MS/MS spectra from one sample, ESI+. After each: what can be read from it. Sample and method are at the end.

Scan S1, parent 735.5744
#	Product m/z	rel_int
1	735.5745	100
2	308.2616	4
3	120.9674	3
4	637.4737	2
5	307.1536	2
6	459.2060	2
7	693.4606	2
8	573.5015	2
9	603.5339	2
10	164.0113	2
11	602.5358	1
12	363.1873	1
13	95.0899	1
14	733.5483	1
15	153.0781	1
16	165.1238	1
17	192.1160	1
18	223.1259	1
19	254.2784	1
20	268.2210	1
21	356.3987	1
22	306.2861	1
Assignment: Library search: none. Formula: undetermined. Losses from the precursor: C5H8O4 to 603.5339. By mass alone: 165.1238 C6H17N2O3+. Retention 590 s.

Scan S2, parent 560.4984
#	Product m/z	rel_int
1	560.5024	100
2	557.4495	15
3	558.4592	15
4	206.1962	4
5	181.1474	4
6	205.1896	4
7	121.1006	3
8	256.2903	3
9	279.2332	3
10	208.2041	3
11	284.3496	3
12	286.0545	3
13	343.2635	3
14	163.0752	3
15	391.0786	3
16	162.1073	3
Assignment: Best ion formula, uncertain: C34H67NNaO3+. This ion alone may not settle the call. Retention 592 s.

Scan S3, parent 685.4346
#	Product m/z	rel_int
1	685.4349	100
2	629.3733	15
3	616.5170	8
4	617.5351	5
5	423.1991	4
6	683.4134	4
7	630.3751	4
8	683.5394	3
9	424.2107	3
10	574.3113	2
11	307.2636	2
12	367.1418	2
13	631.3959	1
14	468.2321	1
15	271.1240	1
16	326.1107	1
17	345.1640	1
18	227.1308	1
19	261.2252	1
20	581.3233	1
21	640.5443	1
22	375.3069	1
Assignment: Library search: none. Formula: undetermined. Losses from the precursor: C4H8 to 629.3733. Retention 598 s.

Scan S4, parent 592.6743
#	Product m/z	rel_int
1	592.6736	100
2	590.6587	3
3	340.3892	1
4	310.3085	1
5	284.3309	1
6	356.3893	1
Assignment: C41H86N+; most likely C41H85N as [M+H]+. No structure assigned. Retention 599 s.

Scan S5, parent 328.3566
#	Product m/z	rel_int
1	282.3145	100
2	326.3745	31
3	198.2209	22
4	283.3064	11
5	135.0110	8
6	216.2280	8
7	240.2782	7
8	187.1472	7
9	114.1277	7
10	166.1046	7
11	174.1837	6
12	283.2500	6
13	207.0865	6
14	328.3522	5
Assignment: C21H46NO+; most likely C21H45NO as [M+H]+. No structure assigned. This scan alone may not settle the call. Retention 601 s.
Peak formulas, by exact mass: 282.3145 = C19H40N+ (loss of C2H6O); 198.2209 = C13H28N+; 114.1277 = C7H16N+

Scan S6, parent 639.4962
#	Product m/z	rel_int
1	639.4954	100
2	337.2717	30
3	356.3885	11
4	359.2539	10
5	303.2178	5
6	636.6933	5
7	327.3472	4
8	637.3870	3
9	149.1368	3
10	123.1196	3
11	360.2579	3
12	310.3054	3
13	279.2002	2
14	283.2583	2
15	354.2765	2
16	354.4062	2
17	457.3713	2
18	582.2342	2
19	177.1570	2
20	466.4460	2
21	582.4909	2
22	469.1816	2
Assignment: Best ion formula, uncertain: C41H67O5+. This scan alone may not settle the call. Retention 603 s.

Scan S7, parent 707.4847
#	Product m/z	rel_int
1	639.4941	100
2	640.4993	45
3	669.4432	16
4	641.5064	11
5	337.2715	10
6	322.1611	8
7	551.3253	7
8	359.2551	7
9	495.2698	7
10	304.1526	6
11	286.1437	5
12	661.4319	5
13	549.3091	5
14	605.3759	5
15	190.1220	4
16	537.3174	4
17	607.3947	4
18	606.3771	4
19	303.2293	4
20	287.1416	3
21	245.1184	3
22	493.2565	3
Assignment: Best ion formula, uncertain: C42H68NaO7+. This ion alone may not settle the call. Retention 603 s.
Peak formulas, by exact mass: 495.2698 = C28H40NaO6+; 359.2551 = C21H36NaO3+; 337.2715 = C19H38NaO3+

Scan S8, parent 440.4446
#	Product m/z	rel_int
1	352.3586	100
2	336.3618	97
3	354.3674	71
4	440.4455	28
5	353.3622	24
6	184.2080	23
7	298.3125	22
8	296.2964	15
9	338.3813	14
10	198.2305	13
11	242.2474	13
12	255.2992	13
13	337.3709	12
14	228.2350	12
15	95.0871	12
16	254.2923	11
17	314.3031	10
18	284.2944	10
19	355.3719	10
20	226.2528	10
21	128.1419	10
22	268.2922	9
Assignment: Best ion formula, uncertain: C28H58NO2+. Retention 608 s.
Peak formulas, by exact mass: 440.4455 = C28H58NO2+ (precursor); 352.3586 = C23H46NO+ (loss of C5H12O); 336.3618 = C23H46N+; 298.3125 = C19H40NO+; 296.2964 = C19H38NO+; 284.2944 = C18H38NO+; 242.2474 = C15H32NO+; 226.2528 = C15H32N+

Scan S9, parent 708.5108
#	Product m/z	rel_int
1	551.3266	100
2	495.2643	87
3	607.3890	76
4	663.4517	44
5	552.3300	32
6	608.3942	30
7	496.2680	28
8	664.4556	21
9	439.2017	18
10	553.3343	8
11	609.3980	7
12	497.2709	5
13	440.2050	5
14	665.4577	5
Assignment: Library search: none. Ranked ion formulas (unconfirmed): C44H71NO4P+ 0.09. Retention 612 s.

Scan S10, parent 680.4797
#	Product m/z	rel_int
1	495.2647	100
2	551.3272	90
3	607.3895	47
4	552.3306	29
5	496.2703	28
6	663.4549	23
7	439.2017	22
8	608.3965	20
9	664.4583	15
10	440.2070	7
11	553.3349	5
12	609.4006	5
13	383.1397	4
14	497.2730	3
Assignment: Likely Tris(2,4-di-tert-butylphenyl)phosphate, CC(C)(C)c1ccc(OP(=O)(Oc2ccc(C(C)(C)C)cc2C(C)(C)C)Oc2ccc(C(C)(C)C)cc2C(C)(C)C)c(C(C)(C)C)c1 (C42H63O4P, [M+NH4]+). Likely class: Organic phosphoric acids and derivatives. Retention 615 s.
Possible structures for C42H63O4P [M+NH4]+ (probability): 80% Tris(2,4-di-tert-butylphenyl)phosphate, CC(C)(C)c1ccc(OP(=O)(Oc2ccc(C(C)(C)C)cc2C(C)(C)C)Oc2ccc(C(C)(C)C)cc2C(C)(C)C)c(C(C)(C)C)c1; 20% other
Peak formulas, by exact mass: 663.4549 = C42H64O4P+ (loss of NH3); 608.3965 = C38H57O4P+•; 607.3895 = C38H56O4P+ (loss of C4H11N); 551.3272 = C34H48O4P+; 495.2647 = C30H40O4P+; 439.2017 = C26H32O4P+; 383.1397 = C22H24O4P+

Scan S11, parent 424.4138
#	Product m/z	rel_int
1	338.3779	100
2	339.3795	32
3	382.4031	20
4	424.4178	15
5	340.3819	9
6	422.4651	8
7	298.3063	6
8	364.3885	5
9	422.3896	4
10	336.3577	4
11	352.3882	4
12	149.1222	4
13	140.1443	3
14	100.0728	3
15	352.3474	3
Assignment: Best ion formula, uncertain: C27H54NO2+. This scan alone may not settle the call. Retention 619 s.
Peak formulas, by exact mass: 424.4178 = C27H54NO2+ (precursor); 382.4031 = C25H52NO+ (loss of C2H2O); 338.3779 = C23H48N+ (loss of C4H6O2)

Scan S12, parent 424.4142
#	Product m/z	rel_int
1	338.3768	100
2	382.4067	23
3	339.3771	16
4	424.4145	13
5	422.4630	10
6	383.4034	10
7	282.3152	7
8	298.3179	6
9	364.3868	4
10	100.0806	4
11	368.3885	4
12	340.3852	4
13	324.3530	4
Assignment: Best ion formula, uncertain: C27H54NO2+. This scan alone may not settle the call. Retention 620 s.
Peak formulas, by exact mass: 424.4145 = C27H54NO2+ (precursor); 382.4067 = C25H52NO+ (loss of C2H2O); 338.3768 = C23H48N+ (loss of C4H6O2); 282.3152 = C19H40N+

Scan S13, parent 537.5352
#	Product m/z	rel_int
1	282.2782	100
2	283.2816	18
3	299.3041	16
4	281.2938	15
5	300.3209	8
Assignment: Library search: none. Ranked ion formulas (unconfirmed): C34H69N2O2+ 0.16. Retention 623 s.

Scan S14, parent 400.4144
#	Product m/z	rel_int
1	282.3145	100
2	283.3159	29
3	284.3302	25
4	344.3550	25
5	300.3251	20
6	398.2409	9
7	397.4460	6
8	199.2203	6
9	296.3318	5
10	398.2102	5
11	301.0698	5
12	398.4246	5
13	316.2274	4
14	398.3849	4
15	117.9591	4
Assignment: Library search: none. Ranked ion formulas (unconfirmed): C25H54NO2+ 0.66. The first would be C25H53NO2 as [M+H]+. Under C25H54NO2+: peaks explained: 300.3251 C19H42NO+, 296.3318 C20H42N+, 284.3302 C19H42N+, 282.3145 C19H40N+. Retention 623 s.

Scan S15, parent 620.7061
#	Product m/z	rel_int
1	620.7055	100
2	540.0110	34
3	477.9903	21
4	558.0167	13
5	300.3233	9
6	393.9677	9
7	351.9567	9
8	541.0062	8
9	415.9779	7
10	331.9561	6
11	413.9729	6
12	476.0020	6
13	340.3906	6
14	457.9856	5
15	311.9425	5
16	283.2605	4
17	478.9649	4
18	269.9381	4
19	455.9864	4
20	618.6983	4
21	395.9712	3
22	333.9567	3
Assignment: Likely inorganic or metal-containing ion. Retention 629 s.

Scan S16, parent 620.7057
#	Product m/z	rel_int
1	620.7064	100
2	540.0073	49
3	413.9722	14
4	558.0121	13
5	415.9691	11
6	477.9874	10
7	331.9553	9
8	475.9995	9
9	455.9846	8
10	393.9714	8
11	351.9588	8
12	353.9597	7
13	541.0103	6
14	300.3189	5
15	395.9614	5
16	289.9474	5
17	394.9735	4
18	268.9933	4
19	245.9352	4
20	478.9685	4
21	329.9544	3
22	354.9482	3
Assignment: Likely inorganic or metal-containing ion. Retention 630 s.

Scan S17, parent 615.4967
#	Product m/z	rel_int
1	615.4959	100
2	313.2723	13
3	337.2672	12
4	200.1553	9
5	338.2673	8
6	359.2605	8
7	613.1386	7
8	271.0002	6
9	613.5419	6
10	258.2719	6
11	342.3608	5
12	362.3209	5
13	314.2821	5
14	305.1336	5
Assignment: Best ion formula, uncertain: C39H67O5+. This scan alone may not settle the call. Retention 633 s.

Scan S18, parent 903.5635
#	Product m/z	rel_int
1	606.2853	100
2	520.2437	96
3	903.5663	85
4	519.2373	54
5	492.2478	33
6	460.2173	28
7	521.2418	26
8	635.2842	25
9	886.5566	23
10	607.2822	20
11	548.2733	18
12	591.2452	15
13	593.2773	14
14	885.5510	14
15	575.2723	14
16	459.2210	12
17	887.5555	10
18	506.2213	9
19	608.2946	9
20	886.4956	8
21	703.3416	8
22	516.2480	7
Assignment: Best ion formula, uncertain: C55H75N4O7+. The call may need more than this one scan. Retention 640 s.
Peak formulas, by exact mass: 903.5663 = C55H75N4O7+ (precursor); 885.5510 = C55H73N4O6+ (loss of H2O); 703.3416 = C43H47N2O7+; 635.2842 = C37H39N4O6+; 607.2822 = C37H39N2O6+; 606.2853 = C38H40NO6+; 593.2773 = C35H37N4O5+; 520.2437 = C29H34N3O6+; 516.2480 = C30H34N3O5+; 492.2478 = C28H34N3O5+

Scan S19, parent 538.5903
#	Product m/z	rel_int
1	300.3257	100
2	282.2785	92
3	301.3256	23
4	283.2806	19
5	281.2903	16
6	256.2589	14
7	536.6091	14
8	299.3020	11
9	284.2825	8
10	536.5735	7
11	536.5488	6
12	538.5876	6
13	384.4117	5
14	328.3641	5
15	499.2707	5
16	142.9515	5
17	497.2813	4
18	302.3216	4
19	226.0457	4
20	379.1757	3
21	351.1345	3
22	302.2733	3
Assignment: Ion formula C36H76NO+; adduct and structure open. This scan alone may not settle the call. Retention 641 s.

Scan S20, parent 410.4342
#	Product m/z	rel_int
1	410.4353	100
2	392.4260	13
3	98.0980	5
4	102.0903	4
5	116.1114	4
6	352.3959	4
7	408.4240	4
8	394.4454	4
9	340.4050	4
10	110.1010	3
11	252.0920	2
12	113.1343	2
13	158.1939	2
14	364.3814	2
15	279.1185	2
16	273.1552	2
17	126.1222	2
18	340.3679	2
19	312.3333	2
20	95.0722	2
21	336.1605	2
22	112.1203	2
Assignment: Best ion formula, uncertain: C27H56NO+. Retention 645 s.

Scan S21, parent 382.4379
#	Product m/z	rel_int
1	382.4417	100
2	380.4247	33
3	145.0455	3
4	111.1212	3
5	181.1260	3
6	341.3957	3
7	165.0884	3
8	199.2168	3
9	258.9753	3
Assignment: Best ion formula, uncertain: C26H56N+. This scan alone may not settle the call. Retention 645 s.

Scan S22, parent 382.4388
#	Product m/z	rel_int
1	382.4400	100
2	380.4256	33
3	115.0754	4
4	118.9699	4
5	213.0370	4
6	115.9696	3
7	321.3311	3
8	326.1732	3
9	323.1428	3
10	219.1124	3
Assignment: Best ion formula, uncertain: C26H56N+. This scan alone may not settle the call. Retention 648 s.

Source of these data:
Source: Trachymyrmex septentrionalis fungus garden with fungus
Acquired on: maXis
Extract: dichloromethane-methanol 2:1
Strain: JKS1884
Material: fungus garden
Method: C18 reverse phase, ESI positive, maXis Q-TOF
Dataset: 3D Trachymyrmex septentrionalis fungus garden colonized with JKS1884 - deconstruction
